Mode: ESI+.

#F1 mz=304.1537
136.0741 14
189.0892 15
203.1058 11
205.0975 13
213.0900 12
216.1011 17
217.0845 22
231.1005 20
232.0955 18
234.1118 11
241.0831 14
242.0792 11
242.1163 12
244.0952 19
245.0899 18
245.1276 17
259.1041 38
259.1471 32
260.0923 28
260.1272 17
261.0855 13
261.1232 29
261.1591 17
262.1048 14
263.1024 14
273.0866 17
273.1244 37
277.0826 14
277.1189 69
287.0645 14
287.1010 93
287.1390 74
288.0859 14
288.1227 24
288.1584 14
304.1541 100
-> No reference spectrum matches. No confident formula. Neutral losses: C3H9NO2 to 213.0900. Observed at 149 s.

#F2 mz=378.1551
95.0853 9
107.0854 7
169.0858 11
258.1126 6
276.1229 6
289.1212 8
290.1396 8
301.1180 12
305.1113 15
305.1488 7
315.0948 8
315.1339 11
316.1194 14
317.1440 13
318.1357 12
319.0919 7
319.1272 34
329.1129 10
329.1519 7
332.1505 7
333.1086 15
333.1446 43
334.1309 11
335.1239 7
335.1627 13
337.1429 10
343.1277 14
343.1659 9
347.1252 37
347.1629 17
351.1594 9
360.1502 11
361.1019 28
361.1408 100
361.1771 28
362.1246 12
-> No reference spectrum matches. No confident formula. Low-mass fragments fit 107.0854 C8H11+, 95.0853 C7H11+. Observed at 169 s.

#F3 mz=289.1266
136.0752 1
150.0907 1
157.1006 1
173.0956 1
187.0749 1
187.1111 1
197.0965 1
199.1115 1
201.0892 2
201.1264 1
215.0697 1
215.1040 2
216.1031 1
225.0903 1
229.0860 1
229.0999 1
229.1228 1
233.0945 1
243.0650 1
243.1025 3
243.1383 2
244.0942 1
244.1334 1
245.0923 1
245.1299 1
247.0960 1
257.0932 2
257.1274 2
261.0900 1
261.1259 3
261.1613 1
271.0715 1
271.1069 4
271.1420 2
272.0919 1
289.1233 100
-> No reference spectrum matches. No confident formula. Low-mass fragments fit 157.1006 C12H13+, 150.0907 C9H12NO+, 136.0752 C8H10NO+. Commonly read as 136.0752 (tyrosine immonium), though other structures fit. Observed at 184 s.

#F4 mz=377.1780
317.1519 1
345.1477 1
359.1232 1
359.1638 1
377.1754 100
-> Best ion formula, uncertain: C15H30NaO9+. Another ion of the same compound would help confirm this. Observed at 220 s.

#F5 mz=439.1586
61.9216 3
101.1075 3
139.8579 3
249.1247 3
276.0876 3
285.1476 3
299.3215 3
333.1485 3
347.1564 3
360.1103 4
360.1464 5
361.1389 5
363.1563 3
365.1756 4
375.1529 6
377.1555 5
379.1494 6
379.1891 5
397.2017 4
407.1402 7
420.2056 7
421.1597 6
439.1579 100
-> Best ion formula, uncertain: C21H27O10+. Another ion of the same compound would help confirm this. Observed at 263 s.

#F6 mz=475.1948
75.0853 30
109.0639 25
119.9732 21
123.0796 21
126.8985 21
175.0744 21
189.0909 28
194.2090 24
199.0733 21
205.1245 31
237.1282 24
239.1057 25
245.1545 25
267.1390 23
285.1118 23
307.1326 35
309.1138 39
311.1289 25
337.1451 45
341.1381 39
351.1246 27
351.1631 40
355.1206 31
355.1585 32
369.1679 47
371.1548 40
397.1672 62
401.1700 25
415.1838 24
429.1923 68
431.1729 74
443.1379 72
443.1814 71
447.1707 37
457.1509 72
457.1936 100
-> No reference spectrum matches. No confident formula. Low-mass fragments fit 123.0796 C8H11O+, 109.0639 C7H9O+. Observed at 312 s.

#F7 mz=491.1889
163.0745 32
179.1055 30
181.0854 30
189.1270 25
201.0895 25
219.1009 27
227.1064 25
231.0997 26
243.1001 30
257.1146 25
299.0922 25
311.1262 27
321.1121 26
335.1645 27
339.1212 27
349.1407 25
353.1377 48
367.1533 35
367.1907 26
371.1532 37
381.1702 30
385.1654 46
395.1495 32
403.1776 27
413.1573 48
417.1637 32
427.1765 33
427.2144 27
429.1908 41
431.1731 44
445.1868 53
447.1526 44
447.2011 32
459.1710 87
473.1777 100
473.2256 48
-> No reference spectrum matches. No confident formula. Neutral losses: H2O to 473.1777, C6H12O6 to 311.1262. Observed at 335 s.

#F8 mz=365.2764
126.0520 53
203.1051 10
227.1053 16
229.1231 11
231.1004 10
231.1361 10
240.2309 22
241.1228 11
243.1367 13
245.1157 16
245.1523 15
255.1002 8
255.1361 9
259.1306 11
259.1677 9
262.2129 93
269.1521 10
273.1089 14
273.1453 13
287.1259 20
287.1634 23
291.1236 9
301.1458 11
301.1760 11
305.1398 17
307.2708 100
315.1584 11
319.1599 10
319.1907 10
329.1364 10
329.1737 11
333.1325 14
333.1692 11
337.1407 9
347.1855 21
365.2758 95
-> Tentatively Lauramidopropyl betaine, CCCCCCCCCCCC(=O)NCCC[N+](C)(C)CC(=O)[O-] or a related isomer (C19H38N2O3, [M+Na]+). Observed at 452 s.

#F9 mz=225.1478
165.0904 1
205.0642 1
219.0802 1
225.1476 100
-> Best ion formula, uncertain: C13H21O3+. Another ion of the same compound would help confirm this. Observed at 452 s.

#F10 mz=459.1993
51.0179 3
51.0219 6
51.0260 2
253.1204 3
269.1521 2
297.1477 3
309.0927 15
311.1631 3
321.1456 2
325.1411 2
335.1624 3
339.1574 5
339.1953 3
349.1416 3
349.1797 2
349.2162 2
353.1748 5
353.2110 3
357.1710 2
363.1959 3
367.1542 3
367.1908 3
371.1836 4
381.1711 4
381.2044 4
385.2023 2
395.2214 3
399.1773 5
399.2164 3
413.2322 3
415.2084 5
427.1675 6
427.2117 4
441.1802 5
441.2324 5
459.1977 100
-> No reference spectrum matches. No confident formula. Neutral losses: CO2 to 415.2084, C2H4O2 to 399.1773. Observed at 472 s.

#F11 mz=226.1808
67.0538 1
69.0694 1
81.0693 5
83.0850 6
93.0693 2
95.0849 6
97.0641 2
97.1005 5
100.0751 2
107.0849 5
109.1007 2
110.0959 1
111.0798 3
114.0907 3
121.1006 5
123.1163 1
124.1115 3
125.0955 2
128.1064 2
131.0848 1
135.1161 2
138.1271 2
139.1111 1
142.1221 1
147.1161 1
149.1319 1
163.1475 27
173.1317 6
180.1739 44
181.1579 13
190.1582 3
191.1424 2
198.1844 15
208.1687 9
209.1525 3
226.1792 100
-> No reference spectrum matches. No confident formula. Neutral losses: H2O to 208.1687, CO to 198.1844, CH3NO to 181.1579, CH2O2 to 180.1739. Low-mass fragments fit 163.1475 C12H19+, 138.1271 C9H16N+, 124.1115 C8H14N+, 121.1006 C9H13+, 114.0907 C6H12NO+, 111.0798 C7H11O+, 107.0849 C8H11+, 97.1005 C7H13+, 95.0849 C7H11+, 83.0850 C6H11+, 81.0693 C6H9+. Observed at 484 s.

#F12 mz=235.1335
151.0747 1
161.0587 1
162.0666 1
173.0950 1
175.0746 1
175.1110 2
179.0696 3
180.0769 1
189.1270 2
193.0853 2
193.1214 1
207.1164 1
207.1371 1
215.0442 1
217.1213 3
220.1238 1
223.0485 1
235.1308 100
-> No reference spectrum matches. No confident formula. Neutral losses: C3H6 to 193.0853, CH2O2 to 189.1270, C4H8 to 179.0696, C2H4O2 to 175.1110. Low-mass fragments fit 173.0950 C12H13O+, 151.0747 C9H11O2+. Observed at 514 s.

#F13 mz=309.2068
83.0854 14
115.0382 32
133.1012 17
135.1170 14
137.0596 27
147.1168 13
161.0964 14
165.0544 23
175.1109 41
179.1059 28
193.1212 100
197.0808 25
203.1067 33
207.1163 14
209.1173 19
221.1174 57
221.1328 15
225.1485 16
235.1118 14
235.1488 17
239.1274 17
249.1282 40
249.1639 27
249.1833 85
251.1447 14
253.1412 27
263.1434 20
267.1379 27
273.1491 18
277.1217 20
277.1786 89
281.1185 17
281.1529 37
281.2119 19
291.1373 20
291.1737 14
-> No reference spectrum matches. No confident formula. Neutral losses: CO to 281.2119. Low-mass fragments fit 115.0382 C5H7O3+, 83.0854 C6H11+. Observed at 533 s.

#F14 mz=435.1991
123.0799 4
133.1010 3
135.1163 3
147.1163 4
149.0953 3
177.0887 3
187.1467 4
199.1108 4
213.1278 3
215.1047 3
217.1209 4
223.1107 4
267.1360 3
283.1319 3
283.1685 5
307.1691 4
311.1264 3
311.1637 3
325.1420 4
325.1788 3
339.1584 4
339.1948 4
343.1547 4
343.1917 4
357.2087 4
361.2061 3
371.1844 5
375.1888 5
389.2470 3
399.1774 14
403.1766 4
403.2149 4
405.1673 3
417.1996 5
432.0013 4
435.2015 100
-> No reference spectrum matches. No confident formula. Neutral losses: 2 H2O to 399.1774. Low-mass fragments fit 149.0953 C10H13O+, 147.1163 C11H15+, 135.1163 C10H15+, 133.1010 C10H13+, 123.0799 C8H11O+. Observed at 535 s.

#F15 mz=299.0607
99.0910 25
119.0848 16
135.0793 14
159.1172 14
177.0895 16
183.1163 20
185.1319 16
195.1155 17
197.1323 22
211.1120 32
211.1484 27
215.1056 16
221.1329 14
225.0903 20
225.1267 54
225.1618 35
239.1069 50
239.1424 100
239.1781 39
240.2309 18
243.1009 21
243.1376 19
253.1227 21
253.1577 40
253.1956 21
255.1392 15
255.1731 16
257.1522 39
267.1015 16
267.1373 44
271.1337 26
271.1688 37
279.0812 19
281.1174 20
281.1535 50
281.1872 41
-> Likely calcium adduct ion: CaC12H19O4S+. Estimated probability 0.53. Observed at 538 s.

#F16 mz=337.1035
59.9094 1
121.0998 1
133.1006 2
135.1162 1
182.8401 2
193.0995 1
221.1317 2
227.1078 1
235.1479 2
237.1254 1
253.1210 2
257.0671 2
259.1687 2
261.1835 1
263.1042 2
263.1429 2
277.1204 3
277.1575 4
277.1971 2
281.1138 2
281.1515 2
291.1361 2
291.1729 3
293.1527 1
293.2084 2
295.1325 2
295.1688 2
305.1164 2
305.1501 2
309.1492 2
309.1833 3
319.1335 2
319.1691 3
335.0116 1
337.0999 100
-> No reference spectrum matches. No confident formula. Low-mass fragments fit 135.1162 C10H15+, 133.1006 C10H13+. Observed at 539 s.

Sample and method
Source given for the study: environmental samples
Mass spectrometer: Q Exactive
Study design: Deep (>500 m) Pacific Ocean seawater samples from several sites were analysed for refractory dissolved organic matter by untargeted mass spectrometry. The design is descriptive across sampling sites, with blanks and standards as controls.
Run details: setting: California Current Ecosystem, deep water (>500 m); material: deep seawater dissolved organic matter
Dataset: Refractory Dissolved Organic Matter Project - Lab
